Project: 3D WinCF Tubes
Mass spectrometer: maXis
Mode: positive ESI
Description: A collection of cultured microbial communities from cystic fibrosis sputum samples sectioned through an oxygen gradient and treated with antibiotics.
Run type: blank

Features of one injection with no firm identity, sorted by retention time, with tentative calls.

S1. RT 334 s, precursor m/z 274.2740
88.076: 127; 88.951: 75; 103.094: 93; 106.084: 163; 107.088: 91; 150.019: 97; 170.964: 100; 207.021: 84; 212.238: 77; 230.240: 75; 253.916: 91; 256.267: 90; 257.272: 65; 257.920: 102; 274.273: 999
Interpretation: Best ion formula, uncertain: C16H36NO2+.

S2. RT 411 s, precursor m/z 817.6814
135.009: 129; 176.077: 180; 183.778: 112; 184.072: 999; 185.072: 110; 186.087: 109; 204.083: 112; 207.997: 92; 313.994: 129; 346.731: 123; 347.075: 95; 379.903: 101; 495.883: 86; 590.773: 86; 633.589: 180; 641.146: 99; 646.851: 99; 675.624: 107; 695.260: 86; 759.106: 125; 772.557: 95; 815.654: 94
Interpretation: A weak lead: PC O-38:2, C46H90NO7P, [M+NH4]+.

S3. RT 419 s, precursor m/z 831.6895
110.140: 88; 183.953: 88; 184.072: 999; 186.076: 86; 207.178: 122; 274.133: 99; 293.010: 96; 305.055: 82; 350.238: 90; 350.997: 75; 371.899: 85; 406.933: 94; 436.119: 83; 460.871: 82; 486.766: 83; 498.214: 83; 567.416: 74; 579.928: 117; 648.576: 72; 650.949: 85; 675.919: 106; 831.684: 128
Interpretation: Likely the lipid SM 42:0;O4 (C47H97N2O8P, [M+H-H2O]+). This scan alone may not settle the call.
Fragment ions: 567.416: C28H60N2O7P+ | 831.684: precursor

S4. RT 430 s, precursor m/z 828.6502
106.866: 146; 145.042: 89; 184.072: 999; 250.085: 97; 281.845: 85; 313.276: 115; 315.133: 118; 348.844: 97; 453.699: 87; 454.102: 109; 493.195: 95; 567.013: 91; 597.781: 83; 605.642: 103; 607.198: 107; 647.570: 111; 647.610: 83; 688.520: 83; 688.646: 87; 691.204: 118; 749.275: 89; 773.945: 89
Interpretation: Best ion formula, uncertain: C47H91NO8P+.
Fragment ions: 315.133: C15H24O5P+ | 688.520: C38H75NO7P+

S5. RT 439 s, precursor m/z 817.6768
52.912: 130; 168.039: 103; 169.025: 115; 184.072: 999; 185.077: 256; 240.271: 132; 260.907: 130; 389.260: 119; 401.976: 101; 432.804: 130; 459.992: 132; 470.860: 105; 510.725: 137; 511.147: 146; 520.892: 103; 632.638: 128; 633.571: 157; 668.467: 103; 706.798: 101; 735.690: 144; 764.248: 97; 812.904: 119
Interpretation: Best ion formula, uncertain: C46H94N2O7P+. This scan alone may not settle the call.

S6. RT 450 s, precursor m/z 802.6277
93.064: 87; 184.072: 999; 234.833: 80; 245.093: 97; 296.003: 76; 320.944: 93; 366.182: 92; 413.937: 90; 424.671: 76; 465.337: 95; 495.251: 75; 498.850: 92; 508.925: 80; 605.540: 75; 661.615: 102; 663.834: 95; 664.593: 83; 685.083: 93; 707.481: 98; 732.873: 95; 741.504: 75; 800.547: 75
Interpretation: Best ion formula, uncertain: C45H89NO8P+.
Fragment ions: 245.093: C11H18O4P+ | 661.615: C43H81O4+ | 664.593: C38H83NO5P+

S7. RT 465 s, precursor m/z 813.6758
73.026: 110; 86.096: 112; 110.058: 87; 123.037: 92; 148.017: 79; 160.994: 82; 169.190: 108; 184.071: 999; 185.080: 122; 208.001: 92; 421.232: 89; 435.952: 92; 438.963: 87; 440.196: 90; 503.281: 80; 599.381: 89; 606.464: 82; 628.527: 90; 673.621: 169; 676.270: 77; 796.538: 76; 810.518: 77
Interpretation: Best ion formula, uncertain: C47H94N2O6P+. This scan alone may not settle the call.
Fragment ions: 86.096: C5H12N+

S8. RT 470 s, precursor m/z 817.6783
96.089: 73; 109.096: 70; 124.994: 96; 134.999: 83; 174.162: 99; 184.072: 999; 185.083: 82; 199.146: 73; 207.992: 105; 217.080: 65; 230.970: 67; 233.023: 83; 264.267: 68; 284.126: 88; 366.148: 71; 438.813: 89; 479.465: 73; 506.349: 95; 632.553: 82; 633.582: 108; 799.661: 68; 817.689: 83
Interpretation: Best ion formula, uncertain: C46H94N2O7P+.
Fragment ions: 199.146: C15H19+ | 264.267: C18H34N+ | 633.582: C41H77O4+ | 799.661: C46H92N2O6P+ (loss of H2O)

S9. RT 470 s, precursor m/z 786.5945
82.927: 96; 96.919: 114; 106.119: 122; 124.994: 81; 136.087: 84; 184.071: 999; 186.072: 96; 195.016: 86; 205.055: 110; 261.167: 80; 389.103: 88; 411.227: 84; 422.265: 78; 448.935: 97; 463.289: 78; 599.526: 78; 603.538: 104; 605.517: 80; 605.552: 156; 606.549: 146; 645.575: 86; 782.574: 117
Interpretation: Best ion formula, uncertain: C44H85NO8P+. This scan alone may not settle the call.
Fragment ions: 261.167: C13H25O5+ | 603.538: C39H71O4+ | 605.552: C39H73O4+

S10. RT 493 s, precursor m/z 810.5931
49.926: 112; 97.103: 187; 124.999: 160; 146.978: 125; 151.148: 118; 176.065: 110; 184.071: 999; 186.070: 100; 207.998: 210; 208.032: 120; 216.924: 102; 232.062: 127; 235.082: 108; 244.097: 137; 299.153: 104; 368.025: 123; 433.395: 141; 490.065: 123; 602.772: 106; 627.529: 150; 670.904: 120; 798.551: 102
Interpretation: A weak lead: PC 38:4, C46H84NO8P, [M+H]+. This scan alone may not settle the call.
Fragment ions: 124.999: C2H6O4P+ | 151.148: C11H19+ | 244.097: C14H14NO3+

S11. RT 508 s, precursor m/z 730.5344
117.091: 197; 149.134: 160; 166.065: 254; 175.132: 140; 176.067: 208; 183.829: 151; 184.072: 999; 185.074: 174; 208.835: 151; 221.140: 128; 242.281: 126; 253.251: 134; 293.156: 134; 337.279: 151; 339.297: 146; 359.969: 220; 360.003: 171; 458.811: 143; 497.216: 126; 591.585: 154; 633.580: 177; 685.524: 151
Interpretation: Best ion formula, uncertain: C40H77NO8P+.

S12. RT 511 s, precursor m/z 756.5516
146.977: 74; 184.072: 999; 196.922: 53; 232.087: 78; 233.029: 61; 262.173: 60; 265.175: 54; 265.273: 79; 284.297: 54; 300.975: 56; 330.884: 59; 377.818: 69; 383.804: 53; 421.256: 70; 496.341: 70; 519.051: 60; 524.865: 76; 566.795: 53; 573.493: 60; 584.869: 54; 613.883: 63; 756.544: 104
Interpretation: Ion C42H79NO8P+, likely [M+H]+ of C42H78NO8P; structure open. Likely class: Glycerophospholipids.
Fragment ions: 496.341: C24H51NO7P+ | 756.544: precursor

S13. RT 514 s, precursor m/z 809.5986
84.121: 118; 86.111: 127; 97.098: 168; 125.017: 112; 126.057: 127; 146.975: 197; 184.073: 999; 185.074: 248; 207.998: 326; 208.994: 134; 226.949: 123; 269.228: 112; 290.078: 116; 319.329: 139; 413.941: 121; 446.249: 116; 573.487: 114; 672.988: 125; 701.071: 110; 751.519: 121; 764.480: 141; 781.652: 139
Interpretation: A weak lead: PS 36:0, C42H82NO10P, [M+NH4]+.
Fragment ions: 208.994: C4H6N2O6P+ | 446.249: C18H41NO9P+ | 751.519: C38H76N2O10P+ (loss of C4H10)

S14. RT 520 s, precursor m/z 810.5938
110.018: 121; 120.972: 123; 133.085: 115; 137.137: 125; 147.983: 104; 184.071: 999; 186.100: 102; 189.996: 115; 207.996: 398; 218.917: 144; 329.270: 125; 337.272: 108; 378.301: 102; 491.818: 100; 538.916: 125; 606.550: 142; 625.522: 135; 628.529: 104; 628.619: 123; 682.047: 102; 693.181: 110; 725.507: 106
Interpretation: Ion C46H85NO8P+, likely [M+H]+ of C46H84NO8P; structure open. Likely class: Glycerophospholipids. This scan alone may not settle the call.
Fragment ions: 337.272: C21H37O3+ | 378.301: C23H40NO3+ | 625.522: C41H69O4+ | 628.529: C40H70NO4+ | 725.507: C41H74O8P+ (loss of C5H11N)

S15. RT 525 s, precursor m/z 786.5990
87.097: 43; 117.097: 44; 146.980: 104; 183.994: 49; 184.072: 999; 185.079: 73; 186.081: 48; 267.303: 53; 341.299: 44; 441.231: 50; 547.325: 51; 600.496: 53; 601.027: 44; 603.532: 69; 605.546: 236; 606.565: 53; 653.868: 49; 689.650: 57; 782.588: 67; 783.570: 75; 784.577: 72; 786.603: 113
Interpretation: Best ion formula, uncertain: C44H85NO8P+. Likely class: Glycerophospholipids.
Fragment ions: 185.079: C9H13O4+ | 267.303: C19H39+ | 603.532: C39H71O4+ | 605.546: C39H73O4+ | 786.603: precursor
